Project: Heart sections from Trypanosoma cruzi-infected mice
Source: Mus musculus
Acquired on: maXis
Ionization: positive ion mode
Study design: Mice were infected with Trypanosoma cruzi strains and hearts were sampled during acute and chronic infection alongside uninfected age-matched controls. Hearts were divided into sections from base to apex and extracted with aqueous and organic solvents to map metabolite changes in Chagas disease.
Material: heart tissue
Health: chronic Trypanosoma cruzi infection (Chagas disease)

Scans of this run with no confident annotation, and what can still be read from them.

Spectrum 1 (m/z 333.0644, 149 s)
{"ions": {"333.063": [47.2, "C12H14N4NaO4S+ (precursor)"],"331.208": 9.6,"331.150": 8.8,"181.049": 8.8,"149.065": 13.2,"146.131": 7.0,"138.049": [10.3, "C8H10S+•"],"137.049": 100.0,"128.061": [10.0, "C10H8+•"],"123.086": 13.2,"119.088": 7.3,"118.070": 7.5,"107.082": 9.7,"93.073": 9.1,"91.058": [9.7, "C4H11S+"],"85.030": 39.2,"81.072": 13.6,"79.056": 15.5}}
Assignment: Tentatively Sulfadimethoxine, COc1cc(NS(=O)(=O)c2ccc(N)cc2)nc(OC)n1 (C12H14N4O4S, [M+Na]+). Class: Benzene and substituted derivatives. Another ion of the same compound would help confirm this. Confidence 0.69.

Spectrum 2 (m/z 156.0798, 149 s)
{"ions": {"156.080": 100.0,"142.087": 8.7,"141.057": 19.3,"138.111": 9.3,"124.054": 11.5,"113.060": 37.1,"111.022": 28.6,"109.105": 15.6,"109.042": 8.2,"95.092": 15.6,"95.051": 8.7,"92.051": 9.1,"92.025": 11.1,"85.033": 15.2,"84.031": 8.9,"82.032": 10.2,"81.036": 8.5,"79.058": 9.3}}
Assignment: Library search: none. No confident formula. Neutral losses: CH4O to 124.054, C2H7N to 111.022.

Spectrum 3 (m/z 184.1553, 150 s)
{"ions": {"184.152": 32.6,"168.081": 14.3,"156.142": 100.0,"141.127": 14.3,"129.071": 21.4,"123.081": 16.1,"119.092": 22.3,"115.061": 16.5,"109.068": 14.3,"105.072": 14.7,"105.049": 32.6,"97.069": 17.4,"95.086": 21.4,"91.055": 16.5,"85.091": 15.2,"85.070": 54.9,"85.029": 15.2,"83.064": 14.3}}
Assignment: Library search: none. No confident formula.

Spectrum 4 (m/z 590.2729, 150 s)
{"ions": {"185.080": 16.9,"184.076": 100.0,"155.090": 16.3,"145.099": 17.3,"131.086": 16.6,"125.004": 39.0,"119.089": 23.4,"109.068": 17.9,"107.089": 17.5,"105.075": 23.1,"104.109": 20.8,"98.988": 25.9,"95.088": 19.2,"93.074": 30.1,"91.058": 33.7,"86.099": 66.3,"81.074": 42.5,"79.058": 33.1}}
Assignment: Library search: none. No confident formula.

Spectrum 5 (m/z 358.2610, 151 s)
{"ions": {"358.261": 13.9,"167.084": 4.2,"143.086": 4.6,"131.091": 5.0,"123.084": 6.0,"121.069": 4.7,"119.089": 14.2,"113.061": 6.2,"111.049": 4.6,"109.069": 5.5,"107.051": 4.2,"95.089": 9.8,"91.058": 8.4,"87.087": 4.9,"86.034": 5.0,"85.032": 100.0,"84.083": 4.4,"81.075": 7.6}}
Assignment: Composition C19H36NO5+; not identified further. A better scan would help confirm this. Much of the strong signal is not assigned to this ion.

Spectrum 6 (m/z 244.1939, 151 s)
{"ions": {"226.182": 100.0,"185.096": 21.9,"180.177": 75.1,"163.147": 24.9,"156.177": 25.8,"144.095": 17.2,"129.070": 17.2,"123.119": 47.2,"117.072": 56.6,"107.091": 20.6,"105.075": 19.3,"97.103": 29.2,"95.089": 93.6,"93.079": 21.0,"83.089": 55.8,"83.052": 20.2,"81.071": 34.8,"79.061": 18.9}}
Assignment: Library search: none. No confident formula. Neutral losses: H2O to 226.182, CH2O2 + H2O to 180.177.

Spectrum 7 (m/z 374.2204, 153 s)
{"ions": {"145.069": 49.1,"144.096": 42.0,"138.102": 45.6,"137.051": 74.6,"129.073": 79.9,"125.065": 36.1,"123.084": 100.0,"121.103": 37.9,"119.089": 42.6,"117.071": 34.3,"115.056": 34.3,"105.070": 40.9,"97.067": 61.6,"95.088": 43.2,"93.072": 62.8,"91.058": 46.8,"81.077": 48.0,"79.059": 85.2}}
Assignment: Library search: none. No confident formula.

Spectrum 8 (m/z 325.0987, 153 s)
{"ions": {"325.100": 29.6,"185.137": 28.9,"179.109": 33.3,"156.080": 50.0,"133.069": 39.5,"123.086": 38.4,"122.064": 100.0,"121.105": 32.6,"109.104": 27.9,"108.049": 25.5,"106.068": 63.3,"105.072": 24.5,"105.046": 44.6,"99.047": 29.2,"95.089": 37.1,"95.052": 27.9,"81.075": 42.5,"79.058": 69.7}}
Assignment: Ion formula probably C13H17N4O4S+. A better scan would help confirm this.

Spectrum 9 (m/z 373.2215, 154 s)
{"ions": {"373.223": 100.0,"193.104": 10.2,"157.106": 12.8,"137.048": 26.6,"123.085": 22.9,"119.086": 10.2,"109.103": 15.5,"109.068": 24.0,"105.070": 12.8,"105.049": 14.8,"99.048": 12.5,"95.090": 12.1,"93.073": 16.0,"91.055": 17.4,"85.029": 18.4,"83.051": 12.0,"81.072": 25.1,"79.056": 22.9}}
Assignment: Ion formula probably C19H33O7+. A better scan would help confirm this. Much of the strong signal is not assigned to this ion.

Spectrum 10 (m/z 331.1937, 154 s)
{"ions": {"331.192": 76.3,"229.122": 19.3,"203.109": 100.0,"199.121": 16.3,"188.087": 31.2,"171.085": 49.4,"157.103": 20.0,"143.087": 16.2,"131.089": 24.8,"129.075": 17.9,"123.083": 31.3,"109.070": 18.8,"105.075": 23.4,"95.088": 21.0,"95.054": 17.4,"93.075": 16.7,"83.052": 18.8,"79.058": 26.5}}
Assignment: Composition C20H27O4+; not identified further. A better scan would help confirm this. Much of the strong signal is not assigned to this ion.

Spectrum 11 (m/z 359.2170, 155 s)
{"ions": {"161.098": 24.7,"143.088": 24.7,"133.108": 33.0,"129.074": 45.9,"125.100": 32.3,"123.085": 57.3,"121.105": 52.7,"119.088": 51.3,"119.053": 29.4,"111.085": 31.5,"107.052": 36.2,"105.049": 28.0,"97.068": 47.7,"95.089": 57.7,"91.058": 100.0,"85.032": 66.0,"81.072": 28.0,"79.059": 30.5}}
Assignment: Ion formula probably C20H32NaO4+. Another ion of the same compound would help confirm this. Much of the strong signal is not assigned to this ion.

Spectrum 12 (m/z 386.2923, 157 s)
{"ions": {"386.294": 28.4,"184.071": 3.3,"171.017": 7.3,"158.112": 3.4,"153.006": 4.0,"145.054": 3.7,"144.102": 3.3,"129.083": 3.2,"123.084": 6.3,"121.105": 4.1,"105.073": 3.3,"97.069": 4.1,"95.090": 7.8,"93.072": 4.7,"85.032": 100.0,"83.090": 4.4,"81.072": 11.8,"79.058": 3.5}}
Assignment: Ion formula probably C21H40NO5+. A better scan would help confirm this. Much of the strong signal is not assigned to this ion.

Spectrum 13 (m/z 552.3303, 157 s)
{"ions": {"552.337": 3.1,"518.328": 4.4,"464.242": [9.5, "C21H39NO8P+ (C5H12O lost)"],"312.123": 2.7,"256.098": 3.8,"185.080": 8.8,"184.076": 100.0,"129.058": 2.1,"125.002": 32.2,"117.072": 2.3,"104.110": 34.2,"98.987": 2.2,"91.057": 3.3,"86.100": 34.5}}
Assignment: Tentatively the lipid LPC 18:2;O2 (C26H50NO9P, [M+H]+). Confidence 0.87.

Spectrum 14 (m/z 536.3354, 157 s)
{"ions": {"534.324": 7.5,"519.328": 3.6,"518.327": [11.1, "C26H49NO7P+ (H2O lost)"],"185.082": 6.9,"184.077": 100.0,"143.012": 3.8,"129.072": 4.7,"125.003": 38.5,"123.082": 4.1,"104.110": 28.0,"98.989": 6.8,"97.068": 3.7,"95.052": 4.1,"93.073": 6.2,"91.058": 7.5,"86.099": 42.8,"81.073": 4.3,"79.059": 8.0}}
Assignment: Ion formula probably C26H51NO8P+. Another ion of the same compound would help confirm this. Confidence 0.90.

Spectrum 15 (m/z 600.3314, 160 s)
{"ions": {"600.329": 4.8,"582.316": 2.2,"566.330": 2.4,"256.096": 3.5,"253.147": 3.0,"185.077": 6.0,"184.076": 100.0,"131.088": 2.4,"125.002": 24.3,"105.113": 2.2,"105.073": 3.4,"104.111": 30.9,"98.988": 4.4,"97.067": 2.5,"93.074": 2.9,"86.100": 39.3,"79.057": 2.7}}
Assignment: Ion formula probably C30H51NO9P+. A better scan would help confirm this. Confidence 0.78.

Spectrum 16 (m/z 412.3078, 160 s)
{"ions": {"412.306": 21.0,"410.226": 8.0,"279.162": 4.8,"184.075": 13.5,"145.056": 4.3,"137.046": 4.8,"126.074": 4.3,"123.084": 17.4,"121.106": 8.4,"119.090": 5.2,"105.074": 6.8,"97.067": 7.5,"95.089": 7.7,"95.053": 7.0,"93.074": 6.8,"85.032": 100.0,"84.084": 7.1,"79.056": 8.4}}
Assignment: Ion formula probably C23H42NO5+. Much of the strong signal is not assigned to this ion.

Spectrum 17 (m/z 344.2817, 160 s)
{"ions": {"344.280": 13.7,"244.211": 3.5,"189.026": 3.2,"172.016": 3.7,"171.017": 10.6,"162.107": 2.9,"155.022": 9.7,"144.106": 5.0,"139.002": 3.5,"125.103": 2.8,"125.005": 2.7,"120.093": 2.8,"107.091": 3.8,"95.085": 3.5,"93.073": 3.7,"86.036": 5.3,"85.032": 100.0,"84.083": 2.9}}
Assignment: Ion formula probably C19H38NO4+. Much of the strong signal is not assigned to this ion.

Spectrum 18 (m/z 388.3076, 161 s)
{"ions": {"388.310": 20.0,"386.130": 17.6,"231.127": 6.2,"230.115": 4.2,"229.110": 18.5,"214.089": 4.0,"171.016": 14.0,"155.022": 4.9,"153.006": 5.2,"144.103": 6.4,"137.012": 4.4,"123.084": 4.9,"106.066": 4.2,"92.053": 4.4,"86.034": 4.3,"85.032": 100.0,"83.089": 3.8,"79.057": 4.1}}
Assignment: Ion formula probably C21H42NO5+. A better scan would help confirm this. Much of the strong signal is not assigned to this ion.

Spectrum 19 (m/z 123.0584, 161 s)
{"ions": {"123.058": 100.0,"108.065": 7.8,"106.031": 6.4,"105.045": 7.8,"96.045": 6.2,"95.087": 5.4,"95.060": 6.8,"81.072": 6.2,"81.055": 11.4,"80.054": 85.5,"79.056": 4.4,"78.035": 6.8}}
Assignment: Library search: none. No confident formula.

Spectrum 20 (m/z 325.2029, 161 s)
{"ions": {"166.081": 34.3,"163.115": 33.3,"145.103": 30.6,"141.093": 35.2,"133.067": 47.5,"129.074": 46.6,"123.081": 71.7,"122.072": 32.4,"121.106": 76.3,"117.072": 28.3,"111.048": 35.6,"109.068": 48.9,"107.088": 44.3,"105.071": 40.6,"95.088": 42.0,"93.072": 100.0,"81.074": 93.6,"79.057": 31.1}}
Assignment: Ion formula probably C18H29O5+. A better scan would help confirm this. Much of the strong signal is not assigned to this ion.

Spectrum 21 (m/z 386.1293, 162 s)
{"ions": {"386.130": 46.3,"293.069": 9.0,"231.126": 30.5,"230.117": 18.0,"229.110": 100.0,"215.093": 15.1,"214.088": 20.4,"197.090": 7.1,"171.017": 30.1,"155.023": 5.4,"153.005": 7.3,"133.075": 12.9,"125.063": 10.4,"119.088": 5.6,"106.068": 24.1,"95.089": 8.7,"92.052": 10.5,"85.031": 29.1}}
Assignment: Ion C18H20N5O3S+, likely [M+H]+ of C18H19N5O3S; structure open.

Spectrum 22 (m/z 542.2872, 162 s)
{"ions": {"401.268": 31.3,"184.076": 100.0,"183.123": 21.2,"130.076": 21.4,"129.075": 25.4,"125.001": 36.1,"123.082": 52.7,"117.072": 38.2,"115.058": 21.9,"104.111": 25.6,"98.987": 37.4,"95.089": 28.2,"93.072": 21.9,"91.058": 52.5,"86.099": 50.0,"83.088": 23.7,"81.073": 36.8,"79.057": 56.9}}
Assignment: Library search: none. No confident formula. Neutral losses: C2H8NO4P to 401.268.

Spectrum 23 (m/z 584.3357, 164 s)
{"ions": {"584.334": [12.9, "C30H51NO8P+ (precursor)"],"567.327": 3.4,"566.322": [5.0, "C30H49NO7P+ (H2O lost)"],"185.079": 8.6,"184.076": 100.0,"143.014": 3.9,"141.093": 3.1,"125.003": 42.4,"123.088": 3.5,"119.086": 3.0,"105.047": 5.0,"104.110": 33.3,"98.987": 6.2,"91.058": 4.6,"87.102": 3.0,"86.100": 51.9,"81.073": 4.2,"79.059": 4.9}}
Assignment: Probably PC 22:5, C30H50NO8P, as [M+H]+. A better scan would help confirm this. Confidence 0.78.

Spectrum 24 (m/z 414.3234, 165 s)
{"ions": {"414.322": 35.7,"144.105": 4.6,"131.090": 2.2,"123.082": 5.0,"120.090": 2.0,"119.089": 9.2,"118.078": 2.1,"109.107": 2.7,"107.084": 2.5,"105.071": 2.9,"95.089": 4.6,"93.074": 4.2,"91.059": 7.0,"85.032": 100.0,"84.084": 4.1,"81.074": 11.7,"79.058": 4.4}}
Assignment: Composition C23H44NO5+; not identified further. A better scan would help confirm this. Much of the strong signal is not assigned to this ion.

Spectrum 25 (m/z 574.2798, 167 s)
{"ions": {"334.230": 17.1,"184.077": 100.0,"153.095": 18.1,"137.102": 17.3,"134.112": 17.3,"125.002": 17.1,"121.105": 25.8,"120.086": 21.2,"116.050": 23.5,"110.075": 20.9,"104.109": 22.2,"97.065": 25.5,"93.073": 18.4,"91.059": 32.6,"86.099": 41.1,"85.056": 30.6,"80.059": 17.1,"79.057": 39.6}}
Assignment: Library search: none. No confident formula.
